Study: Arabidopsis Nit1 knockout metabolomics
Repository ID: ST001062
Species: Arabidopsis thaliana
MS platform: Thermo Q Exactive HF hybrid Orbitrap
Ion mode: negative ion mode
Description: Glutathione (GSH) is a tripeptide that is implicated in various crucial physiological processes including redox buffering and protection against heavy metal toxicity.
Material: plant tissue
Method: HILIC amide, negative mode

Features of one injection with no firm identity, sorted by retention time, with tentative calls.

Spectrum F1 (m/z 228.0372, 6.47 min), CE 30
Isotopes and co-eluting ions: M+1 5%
data = {71.0238: (0.101, "C2H3N2O-"), 97.0032: (0.555, "C3HN2O2-"), 99.0188: (0.122, "C3H3N2O2-"), 100.0111: 0.070, 112.0110: 0.045, 113.9901: 0.050, 114.0296: (0.190, "C3H4N3O2-"), 140.0091: (0.448, "C4H2N3O3-"), 142.0248: (1.000, "C4H4N3O3-"), 185.0307: (0.270, "C5H5N4O4-")}
-> Tentative composition C6H6N5O5-. (p = 0.71)

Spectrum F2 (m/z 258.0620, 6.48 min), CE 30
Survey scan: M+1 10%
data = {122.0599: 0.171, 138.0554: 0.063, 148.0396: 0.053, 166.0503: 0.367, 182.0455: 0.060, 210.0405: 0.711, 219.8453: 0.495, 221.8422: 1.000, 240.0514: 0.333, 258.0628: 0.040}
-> Tentative composition C10H12NO7-.

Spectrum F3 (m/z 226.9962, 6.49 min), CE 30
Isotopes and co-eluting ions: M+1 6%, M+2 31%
data = {57.0332: (0.152, "C3H5O-"), 71.0125: (0.180, "C3H3O2-"), 83.0126: (0.121, "C4H3O2-"), 85.0283: (0.155, "C4H5O2-"), 99.0076: (1.000, "C4H3O3-"), 111.0076: (0.479, "C5H3O3-"), 112.9869: (0.915, "C4HO4-"), 129.0183: (0.304, "C5H5O4-"), 173.0083: (0.272, "C6H5O6-"), 226.9959: (0.151, "precursor")}
-> C6H8ClO7-; most likely C6H9ClO7 as [M-H]-. No structure assigned. (p = 0.81).
Chance of each structure: O=C1OC(C(O)CO)C2(O)OC12O as [M+Cl]-, p=8%; 5-[(1S)-1,2-dihydroxyethyl]-4-hydroperoxyoxolane-2,3-dione, O=C1OC(C(O)CO)C(OO)C1=O as [M+Cl]-, p=7%; 5-[(1S)-1,2-dihydroxyethyl]-3,3-dihydroxyoxolane-2,4-dione, O=C1OC(C(O)CO)C(=O)C1(O)O as [M+Cl]-, p=6%; O=C(O)C(O)C(O)C(Cl)C(O)C(=O)O as [M-H]- (in silico), p=4%; not listed, p=75%

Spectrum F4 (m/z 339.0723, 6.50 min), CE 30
data = {71.0125: (0.241, "C3H3O2-"), 115.0025: (0.288, "C4H3O4-"), 133.0132: (0.276, "C4H5O5-"), 135.1169: 0.189, 149.0233: (0.050, "C8H5O3-"), 164.0470: 0.179, 179.0701: 0.032, 179.1070: 1.000, 223.0609: (0.437, "C11H11O5-"), 223.0972: (0.269, "C12H15O4-")}
-> Ion formula C15H15O9-; adduct and structure open. Likely class: Cinnamic acids and derivatives. (p = 1.00) The spectrum may be mixed.

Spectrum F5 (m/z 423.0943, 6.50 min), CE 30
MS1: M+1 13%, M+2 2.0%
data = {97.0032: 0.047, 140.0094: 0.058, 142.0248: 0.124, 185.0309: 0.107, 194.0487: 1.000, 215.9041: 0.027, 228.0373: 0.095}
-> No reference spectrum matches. Formula: undetermined.

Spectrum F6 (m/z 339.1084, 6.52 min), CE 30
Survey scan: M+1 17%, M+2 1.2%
data = {71.0125: (0.321, "C3H3O2-"), 115.0025: (0.323, "C4H3O4-"), 133.0132: (0.365, "C4H5O5-"), 135.1169: (0.157, "C10H15-"), 149.0233: (0.124, "C8H5O3-"), 164.0471: 0.394, 179.1070: (1.000, "C11H15O2-"), 208.0377: 0.057, 223.0608: (0.983, "C11H11O5-"), 223.0972: (0.334, "C12H15O4-")}
-> C16H19O8-; most likely C16H20O8 as [M-H]-. No structure assigned. (p = 0.87)

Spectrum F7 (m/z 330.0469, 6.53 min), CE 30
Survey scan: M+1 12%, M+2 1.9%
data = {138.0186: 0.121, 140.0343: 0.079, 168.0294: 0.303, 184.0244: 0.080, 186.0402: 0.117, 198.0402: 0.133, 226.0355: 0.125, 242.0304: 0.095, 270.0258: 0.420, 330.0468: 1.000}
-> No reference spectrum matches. Formula: undetermined. Low-mass fragments fit 140.0343 C6H6NO3-.

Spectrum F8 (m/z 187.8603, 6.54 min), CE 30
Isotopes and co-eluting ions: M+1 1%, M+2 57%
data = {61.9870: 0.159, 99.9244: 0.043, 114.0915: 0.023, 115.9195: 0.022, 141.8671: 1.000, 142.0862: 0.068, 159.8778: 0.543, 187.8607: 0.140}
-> Reads as inorganic or metal-containing ion. (p = 0.80)

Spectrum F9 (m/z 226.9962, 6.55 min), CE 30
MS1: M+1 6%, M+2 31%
data = {57.0333: (0.150, "C3H5O-"), 71.0125: (0.176, "C3H3O2-"), 83.0125: (0.113, "C4H3O2-"), 85.0282: (0.157, "C4H5O2-"), 99.0076: (1.000, "C4H3O3-"), 111.0076: (0.502, "C5H3O3-"), 112.9869: (0.855, "C4HO4-"), 129.0183: (0.296, "C5H5O4-"), 173.0084: (0.336, "C6H5O6-"), 226.9961: (0.159, "precursor")}
-> C6H8ClO7-; most likely C6H9ClO7 as [M-H]-. No structure assigned. (p = 0.81).
Chance of each structure: O=C1OC(C(O)CO)C2(O)OC12O as [M+Cl]-, p=8%; 5-[(1S)-1,2-dihydroxyethyl]-4-hydroperoxyoxolane-2,3-dione, O=C1OC(C(O)CO)C(OO)C1=O as [M+Cl]-, p=7%; 5-[(1S)-1,2-dihydroxyethyl]-3,3-dihydroxyoxolane-2,4-dione, O=C1OC(C(O)CO)C(=O)C1(O)O as [M+Cl]-, p=6%; O=C(O)C(O)C(O)C(Cl)C(O)C(=O)O as [M-H]- (in silico), p=4%; not listed, p=75%

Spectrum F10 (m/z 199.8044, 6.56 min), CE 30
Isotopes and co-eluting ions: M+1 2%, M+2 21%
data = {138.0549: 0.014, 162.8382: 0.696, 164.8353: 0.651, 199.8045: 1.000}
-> Reads as inorganic or metal-containing ion. This scan alone may not settle the call. (p = 0.78)

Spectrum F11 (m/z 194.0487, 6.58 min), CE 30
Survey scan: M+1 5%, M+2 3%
data = {79.9560: 0.066, 106.9797: (0.013, "C2H3O3S-"), 158.8459: 0.035, 194.0487: (1.000, "precursor")}
-> [M-H]- of C6H13NO4S, probably MES, O=S(=O)(O)CCN1CCOCC1. (p = 0.87).
Chance of each structure for C6H13NO4S [M-H]-: MES, O=S(=O)(O)CCN1CCOCC1, p=87%; not listed, p=13%

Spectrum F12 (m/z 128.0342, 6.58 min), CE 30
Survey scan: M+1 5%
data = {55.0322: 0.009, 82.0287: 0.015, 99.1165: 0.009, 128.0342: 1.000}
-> Tentative composition C5H6NO3-.

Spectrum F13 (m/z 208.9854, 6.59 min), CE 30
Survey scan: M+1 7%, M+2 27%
data = {71.0127: 0.029, 85.0281: 0.021, 99.0075: (0.089, "C4H3O3-"), 101.0237: 0.029, 112.9869: (0.190, "C4HO4-"), 142.9976: (1.000, "C5H3O5-"), 173.0084: (0.299, "C6H5O6-"), 194.0579: 0.025}
-> [M+Cl]- of C6H6O6; a weak lead is Dehydroascorbic acid, O=C1OC(C(O)CO)C(=O)C1=O or something close to it. (p = 0.56).
Chance of each structure for C6H6O6 [M+Cl]-: Dehydroascorbic acid, O=C1OC(C(O)CO)C(=O)C1=O, p=40%; not listed, p=60%

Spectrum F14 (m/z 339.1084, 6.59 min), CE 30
data = {71.0125: (0.219, "C3H3O2-"), 115.0026: (0.139, "C4H3O4-"), 133.0132: (0.133, "C4H5O5-"), 135.1169: (0.059, "C10H15-"), 149.0234: (0.126, "C8H5O3-"), 164.0471: 0.429, 179.1071: (0.271, "C11H15O2-"), 208.0374: 0.057, 223.0609: (1.000, "C11H11O5-"), 223.0963: (0.067, "C12H15O4-")}
-> C16H19O8-; most likely C16H20O8 as [M-H]-. No structure assigned. (p = 0.85) The spectrum may be mixed.

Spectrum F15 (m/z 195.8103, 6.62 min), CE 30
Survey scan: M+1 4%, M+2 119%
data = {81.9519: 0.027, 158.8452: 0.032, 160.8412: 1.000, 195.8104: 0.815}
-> Reads as inorganic or metal-containing ion. This scan alone may not settle the call. (p = 0.78)

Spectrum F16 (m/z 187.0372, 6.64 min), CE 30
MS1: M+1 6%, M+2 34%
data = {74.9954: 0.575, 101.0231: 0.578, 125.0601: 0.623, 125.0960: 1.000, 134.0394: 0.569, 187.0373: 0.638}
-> Reads as inorganic or metal-containing ion. This scan alone may not settle the call. (p = 0.78)

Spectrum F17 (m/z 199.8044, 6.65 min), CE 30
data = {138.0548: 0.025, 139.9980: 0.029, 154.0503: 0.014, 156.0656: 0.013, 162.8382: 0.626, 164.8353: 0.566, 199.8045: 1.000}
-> Reads as inorganic or metal-containing ion. This scan alone may not settle the call. (p = 0.78)

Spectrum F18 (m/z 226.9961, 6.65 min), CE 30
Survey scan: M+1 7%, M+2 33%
data = {57.0333: (0.140, "C3H5O-"), 71.0125: (0.146, "C3H3O2-"), 85.0283: (0.142, "C4H5O2-"), 99.0076: (1.000, "C4H3O3-"), 111.0076: (0.432, "C5H3O3-"), 112.9869: (0.677, "C4HO4-"), 129.0182: (0.232, "C5H5O4-"), 142.9978: (0.100, "C5H3O5-"), 173.0084: (0.320, "C6H5O6-"), 226.9960: (0.144, "precursor")}
-> C6H8ClO7-; most likely C6H9ClO7 as [M-H]-. No structure assigned. (p = 0.81).
Chance of each structure: O=C1OC(C(O)CO)C2(O)OC12O as [M+Cl]-, p=8%; 5-[(1S)-1,2-dihydroxyethyl]-4-hydroperoxyoxolane-2,3-dione, O=C1OC(C(O)CO)C(OO)C1=O as [M+Cl]-, p=7%; 5-[(1S)-1,2-dihydroxyethyl]-3,3-dihydroxyoxolane-2,4-dione, O=C1OC(C(O)CO)C(=O)C1(O)O as [M+Cl]-, p=6%; O=C(O)C(O)C(O)C(Cl)C(O)C(=O)O as [M-H]- (in silico), p=4%; not listed, p=75%

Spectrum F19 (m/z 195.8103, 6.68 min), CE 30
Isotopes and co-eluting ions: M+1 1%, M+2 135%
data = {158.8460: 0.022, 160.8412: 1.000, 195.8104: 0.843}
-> Reads as inorganic or metal-containing ion. (p = 0.80)

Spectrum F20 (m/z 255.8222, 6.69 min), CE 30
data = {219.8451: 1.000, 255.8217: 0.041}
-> Reads as inorganic or metal-containing ion. This scan alone may not settle the call. (p = 0.78)

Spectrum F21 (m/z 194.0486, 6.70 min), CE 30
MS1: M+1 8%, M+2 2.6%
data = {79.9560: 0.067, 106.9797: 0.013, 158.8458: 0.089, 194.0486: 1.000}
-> Ion formula C6H12NO4S-; adduct and structure open. This scan alone may not settle the call.

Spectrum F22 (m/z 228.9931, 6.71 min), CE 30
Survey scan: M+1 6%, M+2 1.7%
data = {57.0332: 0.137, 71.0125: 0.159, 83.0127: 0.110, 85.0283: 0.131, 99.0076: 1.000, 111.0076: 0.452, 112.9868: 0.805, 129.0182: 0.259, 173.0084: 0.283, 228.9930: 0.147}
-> C6H8ClO7-; most likely C6H9ClO7 as [M-H]-. No structure assigned. The selected precursor is its M+2 isotope peak. (p = 0.71)

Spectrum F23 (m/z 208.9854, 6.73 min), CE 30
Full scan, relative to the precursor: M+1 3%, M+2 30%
data = {82.0917: 0.026, 88.1010: 0.025, 99.0073: (0.054, "C4H3O3-"), 112.9865: (0.177, "C4HO4-"), 124.9902: 0.153, 142.9976: (1.000, "C5H3O5-"), 173.0087: (0.281, "C6H5O6-")}
-> [M+Cl]- of C6H6O6; a weak lead is Dehydroascorbic acid, O=C1OC(C(O)CO)C(=O)C1=O or something close to it. (p = 0.56).
Chance of each structure for C6H6O6 [M+Cl]-: Dehydroascorbic acid, O=C1OC(C(O)CO)C(=O)C1=O, p=40%; not listed, p=60%

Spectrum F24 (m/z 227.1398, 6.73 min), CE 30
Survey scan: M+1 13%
data = {74.0235: (0.013, "C2H4NO2-"), 84.0441: (0.019, "C4H6NO-"), 86.0231: (0.011, "C3H4NO2-"), 99.0077: (0.012, "C4H3O3-"), 112.9867: 0.010, 128.0344: (0.111, "C5H6NO3-"), 183.1493: (0.037, "C10H19N2O-"), 200.0183: 0.008, 209.1294: (0.098, "C11H17N2O2-"), 227.1399: (1.000, "precursor")}
-> [M-H]- of C11H20N2O3; best candidate, uncertain: 2-amino-5-(cyclohexylamino)-5-oxopentanoic acid, NC(CCC(=O)NC1CCCCC1)C(=O)O. Likely class: Carboxylic acids and derivatives. (p = 0.61).
Chance of each structure for C11H20N2O3 [M-H]-: 2-amino-5-(cyclohexylamino)-5-oxopentanoic acid, NC(CCC(=O)NC1CCCCC1)C(=O)O, p=61%; not listed, p=39%

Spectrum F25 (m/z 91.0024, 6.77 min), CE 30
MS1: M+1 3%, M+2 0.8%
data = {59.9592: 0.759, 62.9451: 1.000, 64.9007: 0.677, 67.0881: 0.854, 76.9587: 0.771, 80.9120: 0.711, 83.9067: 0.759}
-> Reads as inorganic or metal-containing ion. (p = 0.65)

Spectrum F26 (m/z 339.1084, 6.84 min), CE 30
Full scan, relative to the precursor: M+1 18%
data = {61.9962: 0.038, 71.0125: (0.302, "C3H3O2-"), 115.0027: (0.220, "C4H3O4-"), 133.0133: (0.440, "C4H5O5-"), 135.1170: (0.295, "C10H15-"), 179.1071: (1.000, "C11H15O2-"), 215.1503: 0.294, 223.0630: 0.057, 223.0975: (0.195, "C12H15O4-")}
-> C16H19O8-; most likely C16H20O8 as [M-H]-. No structure assigned. (p = 0.85)

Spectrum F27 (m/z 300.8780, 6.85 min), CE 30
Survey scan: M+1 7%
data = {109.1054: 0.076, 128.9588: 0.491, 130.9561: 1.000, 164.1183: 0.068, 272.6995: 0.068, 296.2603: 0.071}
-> Reads as inorganic or metal-containing ion. (p = 0.65)

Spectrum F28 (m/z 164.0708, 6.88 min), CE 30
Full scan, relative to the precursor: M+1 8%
data = {72.0078: (0.332, "C2H2NO2-"), 132.9192: 0.031, 147.0443: (1.000, "C9H7O2-"), 164.0709: (0.734, "precursor")}
-> C9H10NO2-; most likely C9H11NO2 as [M-H]-. No structure assigned. (p = 0.87).
Chance of each structure for C9H11NO2 [M-H]-: Phenylalanine, NC(Cc1ccccc1)C(=O)O, p=10%; not listed, p=90%

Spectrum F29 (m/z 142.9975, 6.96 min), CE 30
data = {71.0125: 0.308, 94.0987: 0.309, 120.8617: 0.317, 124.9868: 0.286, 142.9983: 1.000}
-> Ion formula C5H3O5-; adduct and structure open. This scan alone may not settle the call.

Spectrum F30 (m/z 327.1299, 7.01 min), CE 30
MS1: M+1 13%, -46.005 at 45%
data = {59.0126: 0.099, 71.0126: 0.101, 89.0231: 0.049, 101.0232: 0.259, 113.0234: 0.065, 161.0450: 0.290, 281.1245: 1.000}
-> Ion formula C12H23O10-; adduct and structure open.

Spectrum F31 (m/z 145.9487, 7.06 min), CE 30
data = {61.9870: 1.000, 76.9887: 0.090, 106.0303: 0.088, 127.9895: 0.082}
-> Reads as inorganic or metal-containing ion. This scan alone may not settle the call. (p = 0.74)

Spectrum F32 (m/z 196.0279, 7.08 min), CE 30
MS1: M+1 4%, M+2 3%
data = {79.9557: 0.051, 80.9638: (0.030, "HO3S-"), 88.0393: (0.039, "C3H6NO2-"), 106.9797: (0.246, "C2H3O3S-"), 196.0280: (1.000, "precursor")}
-> C5H10NO5S-; most likely C5H11NO5S as [M-H]-. No structure assigned. (p = 0.86).
Chance of each structure for C5H11NO5S [M-H]-: CN(CCS(=O)(=O)O)CC(=O)O (in silico), p=14%; Tauropine, CC(NCCS(=O)(=O)O)C(=O)O, p=13%; not listed, p=73%

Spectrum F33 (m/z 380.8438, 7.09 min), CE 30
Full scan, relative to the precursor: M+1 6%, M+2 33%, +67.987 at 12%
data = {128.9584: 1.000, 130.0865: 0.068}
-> Reads as inorganic or metal-containing ion. (p = 0.65)

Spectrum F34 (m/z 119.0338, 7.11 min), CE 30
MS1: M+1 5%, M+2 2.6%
data = {55.0862: 0.072, 56.9913: 0.072, 59.0125: (1.000, "C2H3O2-"), 71.0126: (0.149, "C3H3O2-")}
-> Tentative composition C4H7O4-. (p = 0.52)
